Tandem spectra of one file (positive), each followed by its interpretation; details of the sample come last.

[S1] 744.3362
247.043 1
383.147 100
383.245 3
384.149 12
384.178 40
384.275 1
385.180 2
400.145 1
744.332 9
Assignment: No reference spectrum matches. Ranked ion formulas (unconfirmed): C42H50NO11+, score 0.14. RT = 2.0 min

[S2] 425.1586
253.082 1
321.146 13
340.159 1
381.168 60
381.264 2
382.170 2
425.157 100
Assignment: Best ion formula, uncertain: C22H26NaO7+. This scan alone may not settle the call. RT = 2.2 min.
Annotated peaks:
- 381.168 C21H26NaO5+ (loss of CO2)
- 425.157 C22H26NaO7+ precursor

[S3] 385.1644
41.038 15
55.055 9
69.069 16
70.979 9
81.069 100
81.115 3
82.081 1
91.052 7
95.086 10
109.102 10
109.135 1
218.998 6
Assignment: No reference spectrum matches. Ranked ion formulas (unconfirmed): C22H25O6+, score 0.78. Under C22H25O6+: fragments: 95.086 C7H11+, 81.069 C6H9+, 69.069 C5H9+, 55.055 C4H7+, 41.038 C3H5+. RT = 2.8 min

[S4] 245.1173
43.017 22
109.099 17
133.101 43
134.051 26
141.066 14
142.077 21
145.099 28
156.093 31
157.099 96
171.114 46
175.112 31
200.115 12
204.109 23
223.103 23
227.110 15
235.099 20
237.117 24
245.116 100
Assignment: The ion is C15H17O3+. This scan alone may not settle the call. RT = 4.0 min

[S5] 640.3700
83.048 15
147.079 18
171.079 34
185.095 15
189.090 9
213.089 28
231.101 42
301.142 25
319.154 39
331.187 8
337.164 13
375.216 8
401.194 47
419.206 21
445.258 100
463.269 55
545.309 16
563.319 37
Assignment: Best ion formula, uncertain: C33H54NO11+. This ion alone may not settle the call. RT = 4.5 min.
Annotated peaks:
- 83.048 C5H7O+
- 147.079 C10H11O+
- 171.079 C12H11O+
- 185.095 C13H13O+
- 189.090 C12H13O2+
- 213.089 C14H13O2+
- 231.101 C14H15O3+
- 301.142 C18H21O4+
- 319.154 C18H23O5+
- 331.187 C20H27O4+
- 337.164 C18H25O6+
- 375.216 C22H31O5+
- 419.206 C23H31O7+
- 445.258 C26H37O6+
- 463.269 C26H39O7+
- 545.309 C31H45O8+ (loss of C2H9NO3)
- 563.319 C31H47O9+ (loss of C2H7NO2)

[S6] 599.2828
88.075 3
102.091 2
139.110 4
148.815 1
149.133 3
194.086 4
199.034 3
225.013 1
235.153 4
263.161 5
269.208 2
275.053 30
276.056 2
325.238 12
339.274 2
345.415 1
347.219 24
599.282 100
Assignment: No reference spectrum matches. No formula scored well. Small ions: 149.133 C11H17+, 88.075 C4H10NO+. RT = 4.7 min

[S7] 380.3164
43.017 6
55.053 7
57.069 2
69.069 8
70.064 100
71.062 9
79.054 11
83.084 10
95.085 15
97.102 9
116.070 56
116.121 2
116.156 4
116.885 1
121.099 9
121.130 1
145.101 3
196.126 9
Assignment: A weak lead: FA 18:2 amide of valine, C23H41NO3, [M+H]+. RT = 4.9 min.
Annotated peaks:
- 43.017 C2H3O+
- 55.053 C4H7+
- 69.069 C5H9+
- 70.064 C4H8N+
- 79.054 C6H7+
- 83.084 C6H11+
- 95.085 C7H11+
- 97.102 C7H13+
- 116.070 C5H10NO2+

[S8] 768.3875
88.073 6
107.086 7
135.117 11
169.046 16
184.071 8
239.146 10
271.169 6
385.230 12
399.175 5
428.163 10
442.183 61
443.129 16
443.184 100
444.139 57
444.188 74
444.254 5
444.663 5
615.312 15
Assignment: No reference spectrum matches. No formula scored well. Small ions: 135.117 C10H15+, 107.086 C8H11+. RT = 5.2 min

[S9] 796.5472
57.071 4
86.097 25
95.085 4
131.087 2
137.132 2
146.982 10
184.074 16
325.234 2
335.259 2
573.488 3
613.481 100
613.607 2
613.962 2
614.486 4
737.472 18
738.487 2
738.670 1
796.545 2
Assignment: Probably PC 34:2;O, C42H80NO9P, as [M+Na]+. RT = 5.4 min.
Annotated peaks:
- 86.097 C5H12N+
- 95.085 C7H11+
- 146.982 C2H5NaO4P+
- 737.472 C39H71NaO9P+ (loss of C3H9N)
- 796.545 C42H80NNaO9P+ precursor

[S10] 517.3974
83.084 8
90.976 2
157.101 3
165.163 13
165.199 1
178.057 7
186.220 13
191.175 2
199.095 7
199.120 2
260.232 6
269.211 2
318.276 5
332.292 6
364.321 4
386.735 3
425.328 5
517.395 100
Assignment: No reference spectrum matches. No formula scored well. Small ions: 165.163 C12H21+, 157.101 C12H13+. RT = 5.8 min

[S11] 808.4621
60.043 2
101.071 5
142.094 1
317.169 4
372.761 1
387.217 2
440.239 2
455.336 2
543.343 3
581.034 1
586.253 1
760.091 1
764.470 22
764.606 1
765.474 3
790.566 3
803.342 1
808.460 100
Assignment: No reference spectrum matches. No formula scored well. Neutral losses: CO2 to 764.470. Small ions: 101.071 C4H9N2O+, 60.043 C2H6NO+. RT = 6.3 min

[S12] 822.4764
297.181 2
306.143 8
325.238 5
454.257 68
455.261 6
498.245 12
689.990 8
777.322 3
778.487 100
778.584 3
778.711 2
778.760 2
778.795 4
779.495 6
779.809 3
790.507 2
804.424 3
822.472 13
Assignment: Best ion formula, uncertain: C45H69NNaO11+. This scan alone may not settle the call. RT = 6.4 min.
Annotated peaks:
- 325.238 C19H33O4+
- 778.487 C44H69NNaO9+ (loss of CO2)
- 822.472 C45H69NNaO11+ precursor

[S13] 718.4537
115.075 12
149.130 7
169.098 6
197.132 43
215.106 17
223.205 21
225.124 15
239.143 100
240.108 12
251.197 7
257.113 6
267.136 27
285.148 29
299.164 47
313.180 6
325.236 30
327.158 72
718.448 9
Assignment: Best ion formula, uncertain: C40H64NO10+. This ion alone may not settle the call. RT = 6.4 min.
Annotated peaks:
- 115.075 C6H11O2+
- 197.132 C15H17+
- 215.106 C14H15O2+
- 223.205 C15H27O+
- 239.143 C17H19O+
- 240.108 C8H18NO7+
- 267.136 C18H19O2+
- 285.148 C18H21O3+
- 299.164 C19H23O3+
- 313.180 C20H25O3+
- 325.236 C19H33O4+
- 327.158 C20H23O4+
- 718.448 C40H64NO10+ precursor

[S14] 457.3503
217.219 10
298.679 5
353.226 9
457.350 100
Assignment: Best ion formula, uncertain: C24H50NaO6+. This scan alone may not settle the call. RT = 6.6 min

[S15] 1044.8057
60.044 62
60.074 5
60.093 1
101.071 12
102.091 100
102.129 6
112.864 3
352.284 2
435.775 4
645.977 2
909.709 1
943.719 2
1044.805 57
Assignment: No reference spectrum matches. No formula scored well. Small ions: 101.071 C4H9N2O+, 60.044 C2H6NO+. RT = 8.5 min

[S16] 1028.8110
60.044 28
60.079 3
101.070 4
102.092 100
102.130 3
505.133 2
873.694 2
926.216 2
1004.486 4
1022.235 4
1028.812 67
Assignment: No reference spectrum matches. No formula scored well. Small ions: 102.092 C5H12NO+, 60.044 C2H6NO+. RT = 9.0 min

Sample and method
Species: Thapsia garganica
Preparation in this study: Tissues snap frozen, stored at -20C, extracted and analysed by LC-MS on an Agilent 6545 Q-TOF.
Study: Thapsia Chemical Defense
